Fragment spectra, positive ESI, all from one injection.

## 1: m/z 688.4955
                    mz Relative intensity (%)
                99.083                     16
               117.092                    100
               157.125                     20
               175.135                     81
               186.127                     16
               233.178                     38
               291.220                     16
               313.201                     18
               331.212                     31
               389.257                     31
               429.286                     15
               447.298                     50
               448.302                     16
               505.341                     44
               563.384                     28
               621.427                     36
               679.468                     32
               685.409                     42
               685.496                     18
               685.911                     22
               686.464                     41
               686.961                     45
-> Tentative composition C37H70NO10+. RT 9.0 min.

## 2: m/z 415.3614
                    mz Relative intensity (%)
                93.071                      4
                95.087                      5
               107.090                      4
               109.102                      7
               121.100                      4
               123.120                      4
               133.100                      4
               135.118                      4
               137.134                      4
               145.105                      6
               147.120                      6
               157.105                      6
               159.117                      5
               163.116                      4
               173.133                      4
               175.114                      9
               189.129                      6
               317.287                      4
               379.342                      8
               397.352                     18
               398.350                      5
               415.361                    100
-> Neutral losses: H2O to 397.352, 2 H2O to 379.342. Likely formula C28H46O2 ([M+H]+, ion C28H47O2+). Class: Steroids and steroid derivatives. RT 9.2 min.
Structure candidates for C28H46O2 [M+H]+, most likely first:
CC(C)C(C)CCC(C)C1CCC2C3C(C=O)=C4CC(O)CCC4(C)C3CCC12C 17%
7-Ketocampesterol, CC(C)C(C)CCC(C)C1CCC2C3C(=O)C=C4CC(O)CCC4(C)C3CCC12C 12%
CCC(CCCC1CCC2C3C(=O)C=C4CC(O)CCC4(C)C3CCC12C)C(C)C 3%
not listed 68%

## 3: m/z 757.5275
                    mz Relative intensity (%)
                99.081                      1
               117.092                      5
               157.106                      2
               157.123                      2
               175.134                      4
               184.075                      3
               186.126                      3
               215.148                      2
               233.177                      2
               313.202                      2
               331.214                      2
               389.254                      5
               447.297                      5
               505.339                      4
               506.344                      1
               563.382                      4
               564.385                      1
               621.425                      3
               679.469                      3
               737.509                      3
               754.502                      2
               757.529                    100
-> Tentative composition C42H75N2NaO6P+. This ion alone may not settle the call. RT 9.4 min.

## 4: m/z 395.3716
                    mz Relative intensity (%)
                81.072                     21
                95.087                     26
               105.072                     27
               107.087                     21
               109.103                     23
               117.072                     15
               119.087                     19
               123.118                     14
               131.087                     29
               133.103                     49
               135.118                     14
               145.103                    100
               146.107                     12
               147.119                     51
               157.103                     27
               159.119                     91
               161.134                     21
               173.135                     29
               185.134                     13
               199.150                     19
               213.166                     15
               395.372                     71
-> Tentative composition C29H47+. Class: Steroids and steroid derivatives. This scan alone may not settle the call. RT 9.2 min.
Structure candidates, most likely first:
Ikshusterol, CCC(CCC(C)C1CCC2C3C(O)C=C4CC(O)CCC4(C)C3CCC12C)C(C)C as [M+H-2H2O]+ 15%
Stigmast-4-ene-3,6-diol, CCC(CCC(C)C1CCC2C3CC(O)C4=CC(O)CCC4(C)C3CCC12C)C(C)C as [M+H-2H2O]+ 4%
CCC(CCC(C)C1CCC2C3C=CC4=CC=CCC4(C)C3CCC12C)C(C)C as [M+H]+ 3%
not listed 78%

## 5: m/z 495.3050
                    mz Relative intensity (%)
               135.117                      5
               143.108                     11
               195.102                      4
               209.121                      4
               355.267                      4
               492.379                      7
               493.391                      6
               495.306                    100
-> The ion is C29H45NaO3P+. This ion alone may not settle the call. RT 9.3 min.

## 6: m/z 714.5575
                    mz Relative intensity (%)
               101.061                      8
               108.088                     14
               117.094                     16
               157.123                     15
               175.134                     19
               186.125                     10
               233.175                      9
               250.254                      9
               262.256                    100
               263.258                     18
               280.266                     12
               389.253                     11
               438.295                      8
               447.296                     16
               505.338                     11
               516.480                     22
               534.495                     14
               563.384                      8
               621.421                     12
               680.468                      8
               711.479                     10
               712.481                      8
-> Neutral losses: C6H12O6 to 534.495. A weak lead: HexCer 34:2;O3, C40H75NO9, [M+H]+. This scan alone may not settle the call. RT 9.5 min.

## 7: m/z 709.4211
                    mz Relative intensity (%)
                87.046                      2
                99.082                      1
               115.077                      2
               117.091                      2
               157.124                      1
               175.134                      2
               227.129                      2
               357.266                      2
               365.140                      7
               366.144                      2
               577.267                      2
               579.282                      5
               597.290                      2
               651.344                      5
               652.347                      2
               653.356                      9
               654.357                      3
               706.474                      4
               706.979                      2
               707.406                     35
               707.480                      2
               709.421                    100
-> Neutral losses: C4H8 to 653.356. By mass alone: 87.046 C4H7O2+. RT 9.3 min.

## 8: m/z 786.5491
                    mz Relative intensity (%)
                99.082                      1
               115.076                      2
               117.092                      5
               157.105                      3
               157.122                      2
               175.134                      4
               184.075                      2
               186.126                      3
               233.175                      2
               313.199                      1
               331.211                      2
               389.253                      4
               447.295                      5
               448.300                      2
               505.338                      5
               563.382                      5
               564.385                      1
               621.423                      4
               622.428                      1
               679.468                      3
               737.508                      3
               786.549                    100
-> Tentative composition C44H78NNaO7P+. This ion alone may not settle the call. RT 9.7 min.

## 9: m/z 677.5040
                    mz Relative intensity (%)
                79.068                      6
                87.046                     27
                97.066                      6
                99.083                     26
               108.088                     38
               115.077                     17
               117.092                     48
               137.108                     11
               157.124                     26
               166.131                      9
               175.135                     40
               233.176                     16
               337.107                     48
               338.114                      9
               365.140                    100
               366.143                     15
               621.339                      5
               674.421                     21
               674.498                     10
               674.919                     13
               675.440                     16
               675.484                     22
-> Tentative composition C37H70N2NaO7+. This scan alone may not settle the call. RT 9.0 min.

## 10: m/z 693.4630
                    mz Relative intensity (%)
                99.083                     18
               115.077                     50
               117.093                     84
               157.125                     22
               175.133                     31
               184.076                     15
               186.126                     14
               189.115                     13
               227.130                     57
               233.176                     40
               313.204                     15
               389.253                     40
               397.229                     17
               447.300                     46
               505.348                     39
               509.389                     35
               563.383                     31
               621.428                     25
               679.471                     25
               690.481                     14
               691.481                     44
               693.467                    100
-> Tentative composition C37H66NaO10+. RT 9.1 min.

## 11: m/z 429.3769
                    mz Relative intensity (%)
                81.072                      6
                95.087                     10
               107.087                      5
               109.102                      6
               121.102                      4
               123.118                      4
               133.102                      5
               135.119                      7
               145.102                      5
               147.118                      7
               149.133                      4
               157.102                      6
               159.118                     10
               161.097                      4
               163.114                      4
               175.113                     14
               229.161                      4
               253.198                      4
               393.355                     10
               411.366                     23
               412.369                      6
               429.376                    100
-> Neutral losses: H2O to 411.366, 2 H2O to 393.355. [M+H]+ of C29H48O2; a weak lead is CCC(CCC(C)C1CCC2C3C(=O)C=C4CC(O)CCC4(C)C3CCC12C)C(C)C or something close to it. Class: Steroids and steroid derivatives. RT 9.4 min.
Structure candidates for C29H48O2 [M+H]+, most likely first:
CCC(CCC(C)C1CCC2C3C(=O)C=C4CC(O)CCC4(C)C3CCC12C)C(C)C 24%
6alpha-hydroxystigmast-4-en-3-one, CCC(CCC(C)C1CCC2C3CC(O)C4=CC(=O)CCC4(C)C3CCC12C)C(C)C 10%
CCC(CCC(C)C1CCC2C3C(C=O)=C4CC(O)CCC4(C)C3CCC12C)C(C)C 5%
not listed 61%

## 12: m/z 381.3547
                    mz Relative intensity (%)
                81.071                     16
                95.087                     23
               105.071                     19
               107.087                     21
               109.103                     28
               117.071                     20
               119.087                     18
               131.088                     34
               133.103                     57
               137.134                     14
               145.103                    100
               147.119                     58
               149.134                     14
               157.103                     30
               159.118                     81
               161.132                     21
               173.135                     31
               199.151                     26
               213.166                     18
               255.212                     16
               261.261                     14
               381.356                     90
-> Likely formula C28H48O2 ([M+H-2H2O]+, ion C28H45+). RT 9.0 min.

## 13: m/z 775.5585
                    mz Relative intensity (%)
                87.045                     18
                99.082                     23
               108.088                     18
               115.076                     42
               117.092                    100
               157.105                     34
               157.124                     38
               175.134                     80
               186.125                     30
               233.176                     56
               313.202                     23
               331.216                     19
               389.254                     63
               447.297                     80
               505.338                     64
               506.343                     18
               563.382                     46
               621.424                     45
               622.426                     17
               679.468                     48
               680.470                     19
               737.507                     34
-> By mass alone: 87.045 C4H7O2+. RT 9.6 min.

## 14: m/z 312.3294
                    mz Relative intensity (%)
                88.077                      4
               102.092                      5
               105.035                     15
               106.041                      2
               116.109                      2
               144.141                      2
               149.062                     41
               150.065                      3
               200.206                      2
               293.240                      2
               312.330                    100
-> The ion is C20H42NO+. This scan alone may not settle the call. RT 9.1 min.

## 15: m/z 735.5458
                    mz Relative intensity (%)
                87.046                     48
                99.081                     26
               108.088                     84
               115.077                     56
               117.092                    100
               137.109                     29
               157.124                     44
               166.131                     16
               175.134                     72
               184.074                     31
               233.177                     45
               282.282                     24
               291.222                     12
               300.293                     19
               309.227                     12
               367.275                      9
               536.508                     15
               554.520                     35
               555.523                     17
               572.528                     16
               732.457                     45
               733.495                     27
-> Tentative composition C42H76N2O6P+. This scan alone may not settle the call. RT 9.5 min.

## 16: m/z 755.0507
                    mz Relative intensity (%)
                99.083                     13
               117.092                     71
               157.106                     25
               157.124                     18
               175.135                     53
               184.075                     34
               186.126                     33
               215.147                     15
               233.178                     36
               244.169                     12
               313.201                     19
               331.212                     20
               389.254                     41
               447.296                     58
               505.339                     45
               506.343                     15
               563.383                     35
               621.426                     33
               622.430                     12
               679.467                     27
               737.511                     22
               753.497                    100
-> By mass alone: 99.083 C6H11O+. RT 9.4 min.

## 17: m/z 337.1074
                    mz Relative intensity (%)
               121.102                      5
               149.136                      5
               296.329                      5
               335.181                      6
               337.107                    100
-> Tentative composition C18H18NaO5+. This scan alone may not settle the call. RT 9.7 min.

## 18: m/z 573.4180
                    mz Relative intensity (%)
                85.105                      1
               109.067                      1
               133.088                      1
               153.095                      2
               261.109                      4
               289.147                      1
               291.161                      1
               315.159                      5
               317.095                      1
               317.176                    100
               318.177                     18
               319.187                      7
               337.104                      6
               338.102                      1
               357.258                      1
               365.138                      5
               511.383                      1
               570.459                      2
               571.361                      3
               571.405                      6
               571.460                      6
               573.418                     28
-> Likely formula C33H58O6 ([M+Na]+, ion C33H58NaO6+). RT 9.7 min.

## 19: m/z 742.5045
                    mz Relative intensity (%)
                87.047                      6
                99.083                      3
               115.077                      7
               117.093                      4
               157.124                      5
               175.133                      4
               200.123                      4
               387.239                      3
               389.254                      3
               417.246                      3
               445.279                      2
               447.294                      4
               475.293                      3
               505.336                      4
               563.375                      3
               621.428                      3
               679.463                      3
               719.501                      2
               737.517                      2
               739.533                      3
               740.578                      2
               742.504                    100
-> By mass alone: 117.093 C6H13O2+, 99.083 C6H11O+. RT 9.5 min.

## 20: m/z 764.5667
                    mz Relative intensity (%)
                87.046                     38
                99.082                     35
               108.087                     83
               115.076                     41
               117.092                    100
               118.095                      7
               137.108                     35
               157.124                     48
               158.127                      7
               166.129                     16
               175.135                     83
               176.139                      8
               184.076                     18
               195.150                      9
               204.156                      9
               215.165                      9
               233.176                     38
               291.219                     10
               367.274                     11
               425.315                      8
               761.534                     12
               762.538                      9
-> A weak lead: PC O-36:6, C44H78NO7P, [M+H]+. This scan alone may not settle the call. RT 9.7 min.

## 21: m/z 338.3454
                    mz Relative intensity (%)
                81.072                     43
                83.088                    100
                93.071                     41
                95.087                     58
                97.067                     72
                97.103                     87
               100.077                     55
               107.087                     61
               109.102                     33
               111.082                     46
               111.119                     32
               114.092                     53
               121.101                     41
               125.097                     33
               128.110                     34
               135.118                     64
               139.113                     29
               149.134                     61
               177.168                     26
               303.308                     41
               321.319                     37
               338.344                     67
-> Neutral losses: NH3 to 321.319, H2O + NH3 to 303.308. The ion is C22H44NO+. Class: Fatty Acyls. RT 9.2 min.

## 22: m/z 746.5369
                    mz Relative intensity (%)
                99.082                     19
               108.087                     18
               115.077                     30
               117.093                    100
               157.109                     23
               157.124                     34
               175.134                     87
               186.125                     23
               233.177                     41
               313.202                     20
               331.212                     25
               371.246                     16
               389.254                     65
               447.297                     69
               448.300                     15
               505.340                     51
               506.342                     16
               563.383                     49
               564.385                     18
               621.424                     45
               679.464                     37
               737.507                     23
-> Not annotated. RT 9.4 min.

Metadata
Organism: Homo sapiens
Acquired on: maXis
Preparation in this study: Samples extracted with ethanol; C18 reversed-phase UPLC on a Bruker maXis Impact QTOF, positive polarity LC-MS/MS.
Run details: method: C18 RP-UPLC maXis Impact positive mode; material: oral cavity swab; clinical group: healthy late preterm infant
